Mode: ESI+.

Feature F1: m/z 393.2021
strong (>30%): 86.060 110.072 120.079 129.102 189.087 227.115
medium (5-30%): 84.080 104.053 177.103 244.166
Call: Fragments with one fitting formula: 129.102 C6H13N2O+, 86.060 C4H8NO+, 84.080 C5H10N+. Often a marker: 84.080 (lysine or pipecolate immonium); isomers are possible. Candidate ion formulas, none certain: C19H26N6NaO2+ 0.32. It comes off at 1.1 min.

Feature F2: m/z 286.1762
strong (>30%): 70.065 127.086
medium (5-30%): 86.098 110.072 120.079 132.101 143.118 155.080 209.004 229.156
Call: Ion C13H24N3O4+, likely [M+H]+ of C13H23N3O4; structure open. This scan alone may not settle the call. Confidence 0.93. It comes off at 1.1 min.
Chance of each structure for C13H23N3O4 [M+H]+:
18% Gly-Pro-Ile, CCC(C)C(NC(=O)C1CCCN1C(=O)CN)C(=O)O
82% something else
Peaks:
143.118 = C7H15N2O+ (loss of C6H9NO3)
132.101 = C6H14NO2+ (loss of C7H10N2O2)
127.086 = C6H11N2O+ (loss of C7H13NO3)
110.072 = C5H8N3+ (loss of C8H16O4)
70.065 = C4H8N+

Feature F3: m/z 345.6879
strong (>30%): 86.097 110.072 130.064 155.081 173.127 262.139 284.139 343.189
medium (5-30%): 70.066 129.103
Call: Fragments with one fitting formula: 130.064 C9H8N+, 86.097 C5H12N+, 70.066 C4H8N+. Often a marker: 130.064 (indole methylene), 86.097 (leucine or isoleucine immonium), 70.066 (proline immonium); isomers are possible. It comes off at 1.1 min.

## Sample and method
Organism: Bifidobacterium longum subsp. infantis
MS platform: impact HD
Strain: ATCC 15697
Material: bacterial culture
Medium: diluted BHI
Extract: methanol-water (1:1)
Treatment: reference chemical compound mix
Setting: anaerobic
Time: 48 h
Title: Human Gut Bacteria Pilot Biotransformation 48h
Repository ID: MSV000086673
